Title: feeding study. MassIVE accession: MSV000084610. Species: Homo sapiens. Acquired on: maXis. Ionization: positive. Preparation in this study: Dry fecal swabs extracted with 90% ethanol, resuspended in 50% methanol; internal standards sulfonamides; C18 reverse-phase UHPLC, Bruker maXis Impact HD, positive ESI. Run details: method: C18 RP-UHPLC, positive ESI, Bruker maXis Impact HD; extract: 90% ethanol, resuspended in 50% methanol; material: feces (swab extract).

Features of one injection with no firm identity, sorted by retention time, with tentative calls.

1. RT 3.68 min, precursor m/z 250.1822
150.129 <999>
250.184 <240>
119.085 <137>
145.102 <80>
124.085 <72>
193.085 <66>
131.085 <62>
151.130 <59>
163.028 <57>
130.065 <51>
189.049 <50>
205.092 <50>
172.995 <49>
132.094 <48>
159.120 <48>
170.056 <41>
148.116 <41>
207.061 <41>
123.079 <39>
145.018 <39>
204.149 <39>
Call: Small ions: 150.129 C10H16N+, 145.102 C11H13+. Tentative formulas, best first: C15H24NO2+, score 0.41; C12H28NO2S+, score 0.08. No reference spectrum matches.

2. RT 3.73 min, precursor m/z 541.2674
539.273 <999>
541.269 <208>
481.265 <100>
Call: Best ion formula, uncertain: C22H46KO12+. Another ion of the same compound would help confirm this. Some main peaks are unassigned, so the spectrum may be mixed.

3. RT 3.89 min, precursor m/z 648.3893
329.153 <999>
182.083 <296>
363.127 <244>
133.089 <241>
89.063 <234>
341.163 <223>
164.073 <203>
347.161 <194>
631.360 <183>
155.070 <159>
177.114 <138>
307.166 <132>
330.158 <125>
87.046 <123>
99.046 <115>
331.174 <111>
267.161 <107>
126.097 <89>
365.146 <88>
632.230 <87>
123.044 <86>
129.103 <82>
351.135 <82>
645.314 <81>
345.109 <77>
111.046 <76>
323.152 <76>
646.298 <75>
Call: Precursor loses NH3 to 631.360. Small ions: 129.103 C6H13N2O+, 111.046 C6H7O2+, 99.046 C5H7O2+. Formula: undetermined. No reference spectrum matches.

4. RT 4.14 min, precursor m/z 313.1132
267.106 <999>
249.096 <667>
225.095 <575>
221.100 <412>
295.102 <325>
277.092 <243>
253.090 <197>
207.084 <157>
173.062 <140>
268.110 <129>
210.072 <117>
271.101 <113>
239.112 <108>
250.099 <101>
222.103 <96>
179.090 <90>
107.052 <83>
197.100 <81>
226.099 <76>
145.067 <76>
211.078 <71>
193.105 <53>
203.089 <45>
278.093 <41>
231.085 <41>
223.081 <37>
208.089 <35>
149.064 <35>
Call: Precursor loses H2O to 295.102, 2 H2O to 277.092, C2H2O to 271.101, CH2O2 + H2O to 249.096. Formula: undetermined. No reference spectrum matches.

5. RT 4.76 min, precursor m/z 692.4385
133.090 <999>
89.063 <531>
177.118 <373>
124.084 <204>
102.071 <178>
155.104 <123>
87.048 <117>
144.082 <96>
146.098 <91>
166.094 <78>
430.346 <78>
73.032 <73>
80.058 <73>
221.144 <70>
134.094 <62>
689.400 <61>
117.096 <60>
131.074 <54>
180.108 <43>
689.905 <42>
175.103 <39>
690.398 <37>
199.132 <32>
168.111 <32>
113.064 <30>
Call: Small ions: 146.098 C10H12N+, 144.082 C10H10N+. Formula: undetermined. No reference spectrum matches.

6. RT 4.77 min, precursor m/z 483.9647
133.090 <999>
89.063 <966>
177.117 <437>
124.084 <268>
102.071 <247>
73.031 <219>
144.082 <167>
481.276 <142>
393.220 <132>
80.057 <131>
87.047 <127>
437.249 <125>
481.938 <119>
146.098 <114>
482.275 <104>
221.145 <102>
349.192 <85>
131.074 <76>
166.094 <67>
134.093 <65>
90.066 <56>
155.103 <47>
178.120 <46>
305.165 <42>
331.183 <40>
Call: Small ions: 146.098 C10H12N+, 144.082 C10H10N+. Formula: undetermined. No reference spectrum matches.

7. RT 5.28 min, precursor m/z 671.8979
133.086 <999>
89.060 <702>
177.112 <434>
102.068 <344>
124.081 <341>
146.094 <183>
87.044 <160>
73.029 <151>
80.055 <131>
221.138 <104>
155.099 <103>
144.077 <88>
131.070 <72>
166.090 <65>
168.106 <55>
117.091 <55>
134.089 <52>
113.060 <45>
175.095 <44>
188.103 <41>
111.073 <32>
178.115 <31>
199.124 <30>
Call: Small ions: 89.060 C4H9O2+, 87.044 C4H7O2+, 73.029 C3H5O2+. Formula: undetermined. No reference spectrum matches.

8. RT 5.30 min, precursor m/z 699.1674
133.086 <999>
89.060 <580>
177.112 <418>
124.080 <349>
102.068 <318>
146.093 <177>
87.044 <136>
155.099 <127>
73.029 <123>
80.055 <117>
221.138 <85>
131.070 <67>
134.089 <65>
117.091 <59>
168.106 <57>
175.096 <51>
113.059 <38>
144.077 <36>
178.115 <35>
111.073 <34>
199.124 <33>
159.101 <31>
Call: Small ions: 89.060 C4H9O2+, 87.044 C4H7O2+, 73.029 C3H5O2+. Formula: undetermined. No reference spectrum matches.
